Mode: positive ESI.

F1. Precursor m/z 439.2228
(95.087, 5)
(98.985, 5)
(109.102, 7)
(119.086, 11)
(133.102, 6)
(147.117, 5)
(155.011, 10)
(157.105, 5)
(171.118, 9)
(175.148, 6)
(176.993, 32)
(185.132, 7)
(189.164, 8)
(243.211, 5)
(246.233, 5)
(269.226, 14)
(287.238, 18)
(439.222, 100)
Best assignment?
Fragments with one fitting formula: 171.118 C13H15+, 133.102 C10H13+, 119.086 C9H11+, 109.102 C8H13+, 95.087 C7H11+. Candidate ion formulas, none certain: C21H37NaO6P+ (96% of fragment height). Observed at 7.6 min.

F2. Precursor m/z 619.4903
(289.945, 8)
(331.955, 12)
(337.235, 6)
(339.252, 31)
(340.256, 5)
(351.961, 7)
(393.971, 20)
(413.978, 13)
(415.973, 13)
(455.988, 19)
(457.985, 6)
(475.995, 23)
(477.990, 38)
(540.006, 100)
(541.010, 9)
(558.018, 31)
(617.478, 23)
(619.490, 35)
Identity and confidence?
Ion formula probably C36H68NaO6+. Another ion of the same compound would help confirm this. Much of the strong signal is not assigned to this ion. Observed at 9.7 min.

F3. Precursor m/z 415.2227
(95.084, 4)
(176.993, 55) (C3H7NaO5P+)
(177.998, 3)
(415.221, 100) (C19H37NaO6P+ (precursor))
What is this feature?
[M+Na]+ of C19H37O6P; probably CPA(16:0/0:0), CCCCCCCCCCCCCCCC(=O)OCC1COP(=O)(O)O1 or a near isomer. Class: Glycerophospholipids. Estimated probability 0.76. Observed at 7.9 min.
Possible structures for C19H37O6P [M+Na]+ (probability): CPA(16:0/0:0), CCCCCCCCCCCCCCCC(=O)OCC1COP(=O)(O)O1 (0.76) | not listed (0.24)

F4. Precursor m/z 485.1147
(149.132, 7) (C11H17+)
(163.085, 5) (C7H12N2NaO+)
(179.104, 4)
(181.094, 5)
(285.098, 5) (C14H18FO3S+)
(301.055, 6) (C17H8F2N2Na+ (C6H13FO3S lost))
(302.060, 6)
(451.302, 7)
(485.112, 100) (C23H21F3N2NaO3S+ (precursor))
What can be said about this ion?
Ion formula probably C23H21F3N2NaO3S+. Another ion of the same compound would help confirm this. Estimated probability 0.83. Observed at 8.2 min.

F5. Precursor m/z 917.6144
(259.171, 48) (C17H23O2+)
(415.176, 93) (C23H27O7+)
(416.179, 32)
(471.238, 77) (C27H35O7+)
(472.245, 26)
(527.300, 100) (C31H43O7+)
(528.303, 38)
(563.228, 22) (C32H35O9+)
(581.238, 35) (C32H37O10+)
(582.238, 13)
(619.287, 12)
(620.291, 10)
(637.303, 26) (C36H45O10+)
(638.309, 9)
(675.354, 29) (C40H51O9+)
(676.360, 12)
(693.372, 9) (C40H53O10+)
(731.417, 23) (C44H59O9+ (C12H26O lost))
Annotation?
Likely CC(C)(C)c1cc(CCC(=O)OCC(CO)(COC(=O)CCc2cc(C(C)(C)C)c(O)c(C(C)(C)C)c2)COC(=O)CCc2cc(C(C)(C)C)c(O)c(C(C)(C)C)c2)cc(C(C)(C)C)c1O (C56H84O10, [M+H]+). Estimated probability 0.72. Observed at 10.1 min.
Possible structures for C56H84O10 [M+H]+ (probability): CC(C)(C)c1cc(CCC(=O)OCC(CO)(COC(=O)CCc2cc(C(C)(C)C)c(O)c(C(C)(C)C)c2)COC(=O)CCc2cc(C(C)(C)C)c(O)c(C(C)(C)C)c2)cc(C(C)(C)C)c1O (0.72) | not listed (0.28)

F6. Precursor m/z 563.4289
(247.167, 13) (C14H24NaO2+)
(339.251, 100) (C18H36NaO4+)
(340.255, 21)
(561.128, 4)
(561.414, 9)
(563.427, 29) (C32H60NaO6+ (precursor))
What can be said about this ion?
Ion formula probably C32H60NaO6+. Estimated probability 0.59. Observed at 9.0 min.

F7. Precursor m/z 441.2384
(107.085, 7) (C8H11+)
(109.102, 4) (C8H13+)
(119.089, 3)
(121.103, 3) (C9H13+)
(125.097, 3) (C8H13O+)
(137.096, 3) (C9H13O+)
(137.136, 3)
(176.994, 32) (C3H7NaO5P+)
(249.223, 3) (C17H29O+ (C4H10NaO5P lost))
(337.209, 6)
(371.336, 3)
(389.341, 17)
(390.343, 3)
(441.238, 100) (C21H39NaO6P+ (precursor))
What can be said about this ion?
Ion formula probably C21H39NaO6P+. Class: Glycerophospholipids. A better scan would help confirm this. Estimated probability 0.73. Observed at 8.2 min.
Possible structures for C21H39O6P [M+Na]+ (probability): CPA(18:1(9Z)/0:0), CCCCCCCCC=CCCCCCCCC(=O)OCC1COP(=O)(O)O1 (0.33) | not listed (0.67)

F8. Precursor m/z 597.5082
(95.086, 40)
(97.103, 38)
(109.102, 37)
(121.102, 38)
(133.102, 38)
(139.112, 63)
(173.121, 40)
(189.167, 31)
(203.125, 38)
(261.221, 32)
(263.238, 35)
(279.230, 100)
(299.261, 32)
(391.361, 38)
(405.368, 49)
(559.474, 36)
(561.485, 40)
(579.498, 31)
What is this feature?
Ion formula probably C36H69O6+. A better scan would help confirm this. Observed at 9.8 min.

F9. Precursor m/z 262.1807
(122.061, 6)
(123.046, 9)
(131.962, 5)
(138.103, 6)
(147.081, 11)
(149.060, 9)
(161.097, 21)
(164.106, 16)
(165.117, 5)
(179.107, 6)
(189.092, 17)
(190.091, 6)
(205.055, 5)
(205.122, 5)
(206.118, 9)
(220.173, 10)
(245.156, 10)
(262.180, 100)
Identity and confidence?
Composition C16H24NO2+; not identified further. Observed at 13.1 min.

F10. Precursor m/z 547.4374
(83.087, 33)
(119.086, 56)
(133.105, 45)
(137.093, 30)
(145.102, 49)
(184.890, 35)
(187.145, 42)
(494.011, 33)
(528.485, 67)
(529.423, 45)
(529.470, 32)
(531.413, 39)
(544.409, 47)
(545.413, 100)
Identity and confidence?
Ion formula probably C34H59O5+. Observed at 9.3 min.

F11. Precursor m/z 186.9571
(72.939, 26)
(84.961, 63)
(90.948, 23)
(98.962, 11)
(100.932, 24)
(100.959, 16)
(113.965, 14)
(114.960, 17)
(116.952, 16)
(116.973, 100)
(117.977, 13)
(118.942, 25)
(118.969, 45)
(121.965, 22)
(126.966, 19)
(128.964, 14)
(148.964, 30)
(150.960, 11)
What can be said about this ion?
Likely inorganic or metal-containing ion. Estimated probability 0.80. Observed at 13.4 min.

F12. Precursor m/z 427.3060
(95.086, 85) (C7H11+)
(97.064, 30)
(107.086, 54) (C8H11+)
(109.029, 35) (C6H5O2+)
(109.101, 59) (C8H13+)
(121.102, 90) (C9H13+)
(123.117, 41) (C9H15+)
(127.040, 29) (C6H7O3+)
(135.115, 100)
(149.133, 30) (C11H17+)
(161.135, 49)
(163.145, 47)
(175.150, 31) (C13H19+)
(265.252, 45) (C18H33O+ (C6H10O5 lost))
(305.246, 34)
(345.279, 30) (C23H37O2+ (CH6O4 lost))
(373.275, 48) (C24H37O3+ (3 H2O lost))
(391.283, 50)
Annotation?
Ion formula probably C24H43O6+. Estimated probability 0.54. Observed at 7.7 min.

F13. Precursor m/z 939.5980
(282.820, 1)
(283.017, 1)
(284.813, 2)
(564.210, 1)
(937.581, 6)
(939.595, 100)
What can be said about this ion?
Ion formula probably C56H84NaO10+. Another ion of the same compound would help confirm this. Observed at 10.1 min.

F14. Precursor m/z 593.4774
(95.086, 50) (C7H11+)
(109.101, 33)
(121.101, 39) (C9H13+)
(123.117, 28) (C9H15+)
(135.117, 35) (C10H15+)
(139.113, 36) (C9H15O+)
(173.133, 33) (C13H17+)
(209.152, 29)
(277.218, 27) (C18H29O2+)
(279.232, 100) (C18H31O2+)
(291.231, 27)
(293.248, 28) (C19H33O2+)
(305.249, 28) (C20H33O2+)
(389.343, 35) (C26H45O2+)
(435.350, 32) (C27H47O4+ (C9H18O2 lost))
(539.449, 26) (C36H59O3+ (3 H2O lost))
(557.455, 92)
(558.462, 36)
Annotation?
Ion formula probably C36H65O6+. Estimated probability 0.78. Observed at 9.1 min.

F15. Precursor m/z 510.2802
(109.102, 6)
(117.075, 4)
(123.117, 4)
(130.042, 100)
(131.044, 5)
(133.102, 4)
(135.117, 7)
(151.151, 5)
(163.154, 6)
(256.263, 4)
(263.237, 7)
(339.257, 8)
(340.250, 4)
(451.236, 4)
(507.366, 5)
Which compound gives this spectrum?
Fragments with one fitting formula: 135.117 C10H15+, 109.102 C8H13+. Observed at 8.4 min.

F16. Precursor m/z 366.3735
(102.088, 5)
(237.106, 7)
(284.296, 100) (C18H38NO+ (C6H10 lost))
(285.298, 22)
(366.371, 27) (C24H48NO+ (precursor))
What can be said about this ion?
[M+H]+ of C24H47NO; probably N-cyclohexyloctadecanamide, CCCCCCCCCCCCCCCCCC(=O)NC1CCCCC1 or a near isomer. Class: Fatty Acyls. Estimated probability 0.78. Observed at 10.1 min.
Possible structures for C24H47NO [M+H]+ (probability): N-cyclohexyloctadecanamide, CCCCCCCCCCCCCCCCCC(=O)NC1CCCCC1 (0.78) | not listed (0.22)

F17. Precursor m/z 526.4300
(86.098, 23)
(89.062, 100)
(133.087, 100)
(177.114, 57)
(239.151, 25) (C10H23O6+)
(319.262, 24)
(327.202, 55) (C14H31O8+ (C13H29N lost))
(337.203, 24)
(341.301, 26)
Best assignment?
Ion C27H60NO8+, likely [M+NH4]+ of C27H56O8; structure open. Class: Organooxygen compounds. Estimated probability 0.95. Observed at 8.1 min.
Possible structures for C27H56O8 [M+NH4]+ (probability): CCCCCCCCCCCCCOCCOCCOCCOCCOCCOCCOCCO (0.19) | CCCCCCCCCCCC(C)OCCOCCOCCOCCOCCOCCOCCO (in silico) (0.10) | not listed (0.71)

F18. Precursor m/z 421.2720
(81.073, 11)
(83.087, 5) (C6H11+)
(85.102, 7) (C6H13+)
(95.087, 6)
(97.100, 8)
(98.986, 52)
(109.102, 10) (C8H13+)
(155.011, 100) (C3H8O5P+)
(331.219, 6)
(351.229, 13)
Identity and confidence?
Ion C21H42O6P+, likely [M+H]+ of C21H41O6P; structure open. Estimated probability 0.74. Observed at 9.0 min.

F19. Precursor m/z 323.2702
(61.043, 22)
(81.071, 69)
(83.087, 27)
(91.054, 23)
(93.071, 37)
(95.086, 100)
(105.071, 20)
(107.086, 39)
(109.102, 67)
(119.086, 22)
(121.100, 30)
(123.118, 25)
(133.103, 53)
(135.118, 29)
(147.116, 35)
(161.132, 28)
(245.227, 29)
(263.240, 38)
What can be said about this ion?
Fragments with one fitting formula: 135.118 C10H15+, 133.103 C10H13+, 123.118 C9H15+, 119.086 C9H11+, 109.102 C8H13+, 107.086 C8H11+, 105.071 C8H9+, 95.086 C7H11+, 93.071 C7H9+, 83.087 C6H11+, 81.071 C6H9+. Candidate ion formulas, none certain: C19H35N2O2+ (73% of fragment height). Observed at 8.2 min.

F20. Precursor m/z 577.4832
(83.086, 17) (C6H11+)
(95.086, 17) (C7H11+)
(97.103, 19)
(119.087, 19) (C9H11+)
(121.100, 23)
(123.118, 45) (C9H15+)
(133.101, 21) (C10H13+)
(137.096, 17) (C9H13O+)
(137.133, 20) (C10H17+)
(147.118, 100) (C11H15+)
(151.113, 18) (C10H15O+)
(161.132, 23) (C12H17+)
(163.148, 22)
(165.129, 80) (C11H17O+)
(183.141, 16)
(245.225, 16)
(279.234, 34) (C18H31O2+)
(577.481, 54) (C36H65O5+ (precursor))
What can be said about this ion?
Ion formula probably C36H65O5+. A better scan would help confirm this. Estimated probability 0.75. Observed at 9.0 min.

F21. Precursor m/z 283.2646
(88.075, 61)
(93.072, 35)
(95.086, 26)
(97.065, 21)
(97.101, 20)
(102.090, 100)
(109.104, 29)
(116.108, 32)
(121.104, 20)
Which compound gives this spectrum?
Ion formula probably C18H35O2+. Much of the strong signal is not assigned to this ion. Observed at 9.0 min.

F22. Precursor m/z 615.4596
(125.095, 4) (C6H14NaO+)
(147.119, 4) (C11H15+)
(184.888, 3)
(281.249, 3)
(284.808, 4)
(303.231, 3)
(319.220, 5)
(337.237, 33) (C18H34NaO4+)
(338.241, 5)
(339.252, 100) (C18H36NaO4+)
(613.336, 3)
(613.448, 4)
(615.456, 18) (C36H64NaO6+ (precursor))
What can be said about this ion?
Ion formula probably C36H64NaO6+. The call may need more than this one scan. Estimated probability 0.57. Observed at 9.8 min.

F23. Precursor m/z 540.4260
(102.092, 7) (C5H12NO+)
(123.118, 11) (C9H15+)
(128.107, 4)
(184.054, 11) (C12H8O2+•)
(186.051, 4)
(258.111, 6)
(276.122, 10)
(277.130, 4)
(283.264, 31) (C18H35O2+)
(284.265, 6)
(340.322, 100) (C21H42NO2+)
(341.324, 23)
(366.339, 5) (C23H44NO2+ (C8H14O4 lost))
(540.425, 31) (C31H58NO6+ (precursor))
What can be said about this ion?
Ion C31H58NO6+, likely [M+H]+ of C31H57NO6; structure open. Class: Fatty Acyls. Estimated probability 0.80. Observed at 7.8 min.
Possible structures for C31H57NO6 [M+H]+ (probability): CCCCCCCCCCCCCCCC(=O)OCCN1C(C)(C)CC(OC(=O)CCC(=O)O)CC1(C)C (in silico) (0.23) | not listed (0.77)

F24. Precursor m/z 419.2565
(79.054, 3)
(81.070, 7) (C6H9+)
(83.086, 6) (C6H11+)
(93.070, 6) (C7H9+)
(95.086, 16) (C7H11+)
(97.103, 4) (C7H13+)
(98.985, 32) (H4O4P+)
(107.087, 3)
(109.101, 5) (C8H13+)
(111.080, 3)
(121.101, 9) (C9H13+)
(135.117, 13) (C10H15+)
(149.134, 4) (C11H17+)
(151.148, 4) (C11H19+)
(155.011, 100) (C3H8O5P+)
(156.015, 4)
(247.242, 6) (C18H31+ (C3H9O6P lost))
(265.253, 10) (C18H33O+ (C3H7O5P lost))
Identity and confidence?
Tentatively CPA(18:1(9Z)/0:0), CCCCCCCCC=CCCCCCCCC(=O)OCC1COP(=O)(O)O1 or a related isomer (C21H39O6P, [M+H]+). Class: Glycerophospholipids. Estimated probability 0.50. Observed at 8.1 min.

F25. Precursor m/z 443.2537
(107.087, 4)
(109.102, 6) (C8H13+)
(163.152, 5)
(176.992, 38) (C3H7NaO5P+)
(177.996, 4)
(301.211, 4)
(323.224, 4)
(341.234, 9)
(359.245, 13)
(373.228, 4)
(441.261, 4)
(443.254, 100) (C21H41NaO6P+ (precursor))
Which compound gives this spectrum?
Tentatively the lipid LPA O-18:2 (C21H41O6P, [M+Na]+). A better scan would help confirm this. Estimated probability 0.50. Observed at 9.1 min.

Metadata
Source: Homo sapiens
MS platform: maXis
Sample: method: C18 reverse phase, positive ESI, Bruker maXis Impact HD; clinical group: HIV infection; extract: ethanol-water (9:1); material: blood plasma
Dataset: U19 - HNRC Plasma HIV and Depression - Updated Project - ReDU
